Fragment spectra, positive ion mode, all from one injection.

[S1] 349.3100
95.0853|6.25 = C7H11+
97.1010|6.41 = C7H13+
109.1008|6.54 = C8H13+
123.1166|9.20 = C9H15+
149.0227|8.48
181.1217|7.24 = C11H17O2+
195.1374|7.50 = C12H19O2+
223.1692|6.10 = C14H23O2+
237.1839|8.12 = C15H25O2+
251.1999|6.23 = C16H27O2+ (C7H14 lost)
265.2147|6.45 = C17H29O2+ (C6H12 lost)
279.2315|6.25 = C18H31O2+ (C5H10 lost)
331.2985|10.93 = C23H39O+ (H2O lost)
349.3091|100.00 = C23H41O2+ precursor
Annotation?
Tentative composition C23H41O2+. (p = 0.55). Retention time: 26.8 min.

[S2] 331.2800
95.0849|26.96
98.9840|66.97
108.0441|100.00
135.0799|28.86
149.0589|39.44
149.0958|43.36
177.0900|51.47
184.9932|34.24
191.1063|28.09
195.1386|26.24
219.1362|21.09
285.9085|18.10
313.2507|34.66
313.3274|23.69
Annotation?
Small ions: 108.0441 C6H6NO+, 95.0849 C7H11+. No formula scored well. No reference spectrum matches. Retention time: 26.1 min.

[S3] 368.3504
95.0853|10.85 = C7H11+
97.1009|5.50 = C7H13+
109.1009|8.80 = C8H13+
123.1164|7.85 = C9H15+
140.1429|3.64
175.1476|4.97 = C13H19+
340.3564|100.00 = C22H46NO+ (CO lost)
350.3045|15.47
368.3508|9.56 = C23H46NO2+ precursor
Best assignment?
Tentative composition C23H46NO2+. (p = 0.81). Retention time: 27.7 min.

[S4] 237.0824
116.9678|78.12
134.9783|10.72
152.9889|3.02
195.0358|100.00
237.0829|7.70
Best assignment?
Likely calcium adduct ion: CaC8H21O3S+. (p = 0.93). Retention time: 26.6 min.

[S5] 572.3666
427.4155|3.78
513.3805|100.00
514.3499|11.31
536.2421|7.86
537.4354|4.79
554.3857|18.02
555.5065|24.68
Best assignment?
Tentative composition C28H56NNaO7P+. Retention time: 25.5 min.

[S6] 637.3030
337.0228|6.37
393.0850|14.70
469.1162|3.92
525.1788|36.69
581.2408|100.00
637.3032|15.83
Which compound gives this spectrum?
Mass differences fit C4H8 to 581.2408. Formula candidates: C28H46N4NaO11+ 0.09. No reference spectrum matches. Retention time: 26.2 min.

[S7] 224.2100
93.0698|20.54 = C7H9+
100.1119|18.91 = C6H14N+
121.0645|30.41
124.1118|16.93 = C8H14N+
125.1069|44.83 = C7H13N2+ (C6H13N lost)
164.1067|21.40
164.1430|58.67 = C11H18N+ (C2H8N2 lost)
165.0541|100.00
165.1379|21.50 = C10H17N2+ (C3H9N lost)
167.1537|71.53 = C10H19N2+ (C3H7N lost)
181.1694|24.12 = C11H21N2+ (C2H5N lost)
182.1534|68.66
206.1166|28.59
207.1853|29.80 = C13H23N2+ (NH3 lost)
Identity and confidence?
Tentative composition C13H26N3+. The call may need more than this one scan. (p = 0.79). Retention time: 29.1 min.

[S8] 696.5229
133.0855|13.68 = C6H13O3+
309.2781|90.62 = C20H37O2+
310.2814|100.00
Best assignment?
Composition C36H74NO11+; not identified further. Likely class: Fatty Acyls. (p = 0.95). Retention time: 25.6 min.

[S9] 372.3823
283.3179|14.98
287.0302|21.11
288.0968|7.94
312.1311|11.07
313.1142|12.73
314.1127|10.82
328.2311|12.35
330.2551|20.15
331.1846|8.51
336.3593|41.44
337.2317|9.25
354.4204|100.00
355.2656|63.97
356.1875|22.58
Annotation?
Composition C23H50NO2+; not identified further. A better scan would help confirm this. Retention time: 30.9 min.

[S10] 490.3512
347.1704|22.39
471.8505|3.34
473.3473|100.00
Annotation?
Formula candidates: C29H48NO5+ 0.58. If right, neutral C29H47NO5, [M+H]+. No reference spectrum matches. Retention time: 25.1 min.

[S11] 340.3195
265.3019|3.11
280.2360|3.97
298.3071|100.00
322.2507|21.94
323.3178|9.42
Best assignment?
Tentative composition C21H42NO2+. Much of the strong signal is not assigned to this ion. Retention time: 29.2 min.

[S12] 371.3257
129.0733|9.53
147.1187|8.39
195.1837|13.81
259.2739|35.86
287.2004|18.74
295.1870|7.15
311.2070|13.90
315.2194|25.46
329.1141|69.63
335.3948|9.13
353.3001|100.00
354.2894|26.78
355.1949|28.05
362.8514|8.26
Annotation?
Tentative composition C21H43N2O3+. This ion alone may not settle the call. Much of the strong signal is not assigned to this ion. Retention time: 24.6 min.

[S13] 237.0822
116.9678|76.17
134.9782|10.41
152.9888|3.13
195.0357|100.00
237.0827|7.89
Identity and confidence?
Likely calcium adduct ion: CaC8H21O3S+. (p = 0.93). Retention time: 28.8 min.

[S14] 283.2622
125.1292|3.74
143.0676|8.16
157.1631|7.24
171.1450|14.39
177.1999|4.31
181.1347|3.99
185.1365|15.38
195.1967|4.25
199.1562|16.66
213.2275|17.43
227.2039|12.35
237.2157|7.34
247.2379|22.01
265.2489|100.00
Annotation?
Composition C18H35O2+; not identified further. Retention time: 24.8 min.

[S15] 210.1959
96.0806|3.80
98.0963|13.53 = C6H12N+
113.1070|11.01 = C6H13N2+ (C6H11N lost)
138.1273|29.66 = C9H16N+ (C3H8N2 lost)
148.1117|8.28
149.1196|6.35
150.1271|4.74 = C10H16N+ (C2H8N2 lost)
151.1226|4.24 = C9H15N2+ (C3H9N lost)
153.1382|100.00 = C9H17N2+ (C3H7N lost)
164.1065|6.68
168.1379|3.76
192.1374|4.44
193.1694|10.17 = C12H21N2+ (NH3 lost)
210.1946|21.22 = C12H24N3+ precursor
Best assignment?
Likely formula C12H23N3 ([M+H]+, ion C12H24N3+). (p = 0.85). Retention time: 26.6 min.

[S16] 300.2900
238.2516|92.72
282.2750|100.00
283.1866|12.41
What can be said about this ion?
Tentative composition C18H38NO2+. A better scan would help confirm this. Retention time: 29.4 min.

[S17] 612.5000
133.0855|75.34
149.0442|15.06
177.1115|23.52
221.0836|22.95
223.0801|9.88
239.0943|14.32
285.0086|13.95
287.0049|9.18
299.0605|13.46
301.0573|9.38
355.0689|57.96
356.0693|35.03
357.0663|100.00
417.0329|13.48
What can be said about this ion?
Likely formula C32H66O9 ([M+NH4]+, ion C32H70NO9+). Much of the strong signal is not assigned to this ion. Retention time: 28.9 min.

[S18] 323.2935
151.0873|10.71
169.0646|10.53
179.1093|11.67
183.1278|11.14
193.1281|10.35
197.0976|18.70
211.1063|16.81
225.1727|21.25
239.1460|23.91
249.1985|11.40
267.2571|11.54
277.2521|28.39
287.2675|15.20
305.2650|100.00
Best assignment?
Composition C21H39O2+; not identified further. A better scan would help confirm this. Much of the strong signal is not assigned to this ion. Retention time: 30.0 min.

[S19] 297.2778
95.0854|20.97 = C7H11+
97.1011|23.75 = C7H13+
109.1010|18.29 = C8H13+
111.1167|14.25 = C8H15+
121.1010|14.99 = C9H13+
123.1165|10.77 = C9H15+
135.1165|20.75 = C10H15+
149.1322|18.93 = C11H17+
163.1480|10.73 = C12H19+
177.1633|9.68
247.2413|38.01 = C18H31+ (CH6O2 lost)
265.2519|23.40 = C18H33O+ (CH4O lost)
279.2675|33.28 = C19H35O+ (H2O lost)
297.2770|100.00 = C19H37O2+ precursor
What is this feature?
Likely formula C19H36O2 ([M+H]+, ion C19H37O2+). (p = 0.81). Retention time: 28.2 min.

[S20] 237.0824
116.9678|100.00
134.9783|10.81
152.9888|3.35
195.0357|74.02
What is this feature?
Likely calcium adduct ion: CaC8H21O3S+. (p = 0.93). Retention time: 27.8 min.

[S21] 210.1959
96.0807|3.78
98.0963|15.16 = C6H12N+
113.1072|10.37 = C6H13N2+ (C6H11N lost)
138.1274|31.54 = C9H16N+ (C3H8N2 lost)
148.1118|6.56
149.1195|5.83
150.0909|3.99
150.1274|3.90
153.1383|100.00 = C9H17N2+ (C3H7N lost)
164.1067|6.35
168.1383|3.13
192.1375|5.83
193.1696|9.09 = C12H21N2+ (NH3 lost)
210.1941|19.49 = C12H24N3+ precursor
Best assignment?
Likely formula C12H23N3 ([M+H]+, ion C12H24N3+). (p = 0.85). Retention time: 27.6 min.

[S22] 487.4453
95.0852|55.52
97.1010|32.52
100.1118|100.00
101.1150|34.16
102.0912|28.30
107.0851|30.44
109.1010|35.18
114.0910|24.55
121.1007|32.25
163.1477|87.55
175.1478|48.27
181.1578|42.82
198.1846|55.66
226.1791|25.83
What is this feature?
Small ions: 163.1477 C12H19+, 121.1007 C9H13+, 114.0910 C6H12NO+, 109.1010 C8H13+, 107.0851 C8H11+, 102.0912 C5H12NO+, 100.1118 C6H14N+, 97.1010 C7H13+, 95.0852 C7H11+. Formula candidates: C28H59N2O4+ 0.40. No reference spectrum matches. Retention time: 27.9 min.

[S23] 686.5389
97.1010|7.97 = C7H13+
111.1166|5.59 = C8H15+
117.0908|12.81 = C6H13O2+
131.0699|4.32 = C6H11O3+
133.0855|100.00 = C6H13O3+
177.1117|27.88 = C8H17O4+
221.1379|3.36
Which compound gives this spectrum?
Tentatively CCCCCCCCCCCCCCCOCCOCCOCCOCCOCCOCCOCCOCCOCCOCCO or a related isomer (C35H72O11, [M+NH4]+). (p = 0.52). Retention time: 25.2 min.
Ranked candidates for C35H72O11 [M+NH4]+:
  CCCCCCCCCCCCCCCOCCOCCOCCOCCOCCOCCOCCOCCOCCOCCO 0.52
  other 0.48

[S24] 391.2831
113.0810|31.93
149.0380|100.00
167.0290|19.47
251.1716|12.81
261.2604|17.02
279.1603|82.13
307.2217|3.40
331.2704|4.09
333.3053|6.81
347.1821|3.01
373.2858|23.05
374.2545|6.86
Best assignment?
Tentative composition C24H39O4+. Retention time: 30.1 min.

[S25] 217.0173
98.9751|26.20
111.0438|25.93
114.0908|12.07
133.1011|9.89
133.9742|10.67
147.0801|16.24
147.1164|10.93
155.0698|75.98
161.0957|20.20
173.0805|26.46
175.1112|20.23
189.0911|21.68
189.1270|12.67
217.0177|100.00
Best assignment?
Small ions: 111.0438 C6H7O2+. No formula scored well. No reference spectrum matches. Retention time: 25.7 min.

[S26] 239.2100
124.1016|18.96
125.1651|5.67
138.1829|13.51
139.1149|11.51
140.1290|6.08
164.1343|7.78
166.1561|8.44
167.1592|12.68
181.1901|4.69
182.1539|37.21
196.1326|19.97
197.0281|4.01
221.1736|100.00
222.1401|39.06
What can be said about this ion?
Composition C14H27N2O+; not identified further. A better scan would help confirm this. Much of the strong signal is not assigned to this ion. Retention time: 26.3 min.

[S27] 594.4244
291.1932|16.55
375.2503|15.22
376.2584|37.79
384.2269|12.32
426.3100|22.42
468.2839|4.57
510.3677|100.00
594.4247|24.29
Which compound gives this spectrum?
Formula candidates: C36H56N3O4+ 0.60. Assuming C36H56N3O4+: main product ions: 510.3677 C31H48N3O3+, 468.2839 C27H38N3O4+, 426.3100 C26H40N3O2+, 384.2269 C22H30N3O3+, 376.2584 C21H34N3O3+. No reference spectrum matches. Retention time: 28.6 min.

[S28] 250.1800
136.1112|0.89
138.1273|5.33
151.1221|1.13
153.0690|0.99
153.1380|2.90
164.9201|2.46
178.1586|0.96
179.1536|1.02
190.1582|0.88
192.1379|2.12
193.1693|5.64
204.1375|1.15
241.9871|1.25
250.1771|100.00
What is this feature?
Small ions: 138.1273 C9H16N+, 136.1112 C9H14N+. No formula scored well. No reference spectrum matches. Retention time: 28.1 min.

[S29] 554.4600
97.1010|6.85 = C7H13+
111.1166|5.04 = C8H15+
117.0908|7.65 = C6H13O2+
133.0855|100.00
177.1118|31.42
221.1378|4.69
239.1483|4.21 = C10H23O6+
283.1746|4.93 = C12H27O7+
299.2937|7.48 = C19H39O2+
327.2006|15.39 = C14H31O8+
343.3199|3.61
537.4346|8.05 = C29H61O8+ (NH3 lost)
What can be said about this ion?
Tentatively CCCCCCCCCCCCCCCOCCOCCOCCOCCOCCOCCOCCO or a related isomer (C29H60O8, [M+NH4]+). Likely class: Organooxygen compounds. (p = 0.53). Retention time: 26.5 min.
Ranked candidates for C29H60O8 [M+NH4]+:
  CCCCCCCCCCCCCCCOCCOCCOCCOCCOCCOCCOCCO 0.53
  other 0.47

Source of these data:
Organism: Homo sapiens
Instrument: LTQ Orbitrap Velos
Time: 48 h
Extract: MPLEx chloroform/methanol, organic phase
Treatment: mock infection
Material: primary human airway epithelial cells
Method: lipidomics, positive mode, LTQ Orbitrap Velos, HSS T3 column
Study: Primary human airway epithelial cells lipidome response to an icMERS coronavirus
